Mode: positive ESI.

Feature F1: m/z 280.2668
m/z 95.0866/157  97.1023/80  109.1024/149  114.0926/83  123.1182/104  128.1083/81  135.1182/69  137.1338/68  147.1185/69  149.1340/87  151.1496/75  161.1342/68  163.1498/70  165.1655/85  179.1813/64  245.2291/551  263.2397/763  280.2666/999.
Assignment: Mass differences fit NH3 to 263.2397, H2O + NH3 to 245.2291. Tentatively the lipid FA 18:2 amide (C18H33NO, [M+H]+). Confidence 0.56. RT = 27.0 min

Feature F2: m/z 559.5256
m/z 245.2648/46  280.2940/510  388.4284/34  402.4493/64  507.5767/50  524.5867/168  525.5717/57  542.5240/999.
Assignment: Tentatively the lipid FA 18:2 amide (C18H33NO, [2M+H]+). Another ion of the same compound would help confirm this. Confidence 0.56. RT = 26.9 min

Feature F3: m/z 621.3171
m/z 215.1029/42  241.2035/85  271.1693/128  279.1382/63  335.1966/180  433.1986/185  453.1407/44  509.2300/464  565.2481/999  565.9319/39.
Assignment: C33H51O7P2+; most likely C33H50O7P2 as [M+H]+. No structure assigned. Class: Benzene and substituted derivatives. This scan alone may not settle the call. Confidence 0.89. RT = 26.9 min.
Candidates for C33H50O7P2 [M+H]+, with the chance of each: CC(C)(C)c1ccc(OP2OCC3(CO2)COP(=O)(Oc2ccc(C(C)(C)C)cc2C(C)(C)C)OC3)c(C(C)(C)C)c1, p=0.29; CC(C)(C)c1ccc(OP2(=O)OCC3(CO2)COP(=O)(c2ccc(C(C)(C)C)cc2C(C)(C)C)OC3)c(C(C)(C)C)c1 (in silico), p=0.03; not listed, p=0.68

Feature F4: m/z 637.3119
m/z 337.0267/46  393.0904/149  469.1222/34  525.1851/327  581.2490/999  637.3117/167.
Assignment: Mass differences fit C4H8 to 581.2490. Tentative formulas, best first: C29H49O15+ 0.43. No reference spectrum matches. RT = 26.4 min

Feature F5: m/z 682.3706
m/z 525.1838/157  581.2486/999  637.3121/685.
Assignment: Mass differences fit C2H7N to 637.3121. Tentative formulas, best first: C31H56NO15+ 0.17. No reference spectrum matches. RT = 26.5 min

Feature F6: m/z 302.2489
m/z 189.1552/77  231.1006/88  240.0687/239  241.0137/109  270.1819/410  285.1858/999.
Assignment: Ion formula probably C18H33NNaO+. Another ion of the same compound would help confirm this. RT = 26.7 min

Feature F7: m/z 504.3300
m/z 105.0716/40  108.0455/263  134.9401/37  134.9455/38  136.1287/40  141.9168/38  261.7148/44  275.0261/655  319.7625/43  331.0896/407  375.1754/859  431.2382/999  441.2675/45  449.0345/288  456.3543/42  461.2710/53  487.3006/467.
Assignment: Tentative formulas, best first: C31H42N3O3+ 0.08. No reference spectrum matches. RT = 26.8 min

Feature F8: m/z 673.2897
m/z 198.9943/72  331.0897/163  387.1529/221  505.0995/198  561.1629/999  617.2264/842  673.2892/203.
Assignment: Mass differences fit C4H8 to 617.2264. Tentative formulas, best first: C35H45O13+ 0.35. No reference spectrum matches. RT = 26.7 min

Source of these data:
Organism or sample type: Mus musculus
Mass spectrometer: LTQ Orbitrap Velos
Preparation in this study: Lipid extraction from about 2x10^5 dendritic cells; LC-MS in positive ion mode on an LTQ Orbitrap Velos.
Run details: time: 8 h; material: dendritic cells; treatment: mock inoculum; method: lipidomics, positive mode, LTQ Orbitrap Velos
Dataset: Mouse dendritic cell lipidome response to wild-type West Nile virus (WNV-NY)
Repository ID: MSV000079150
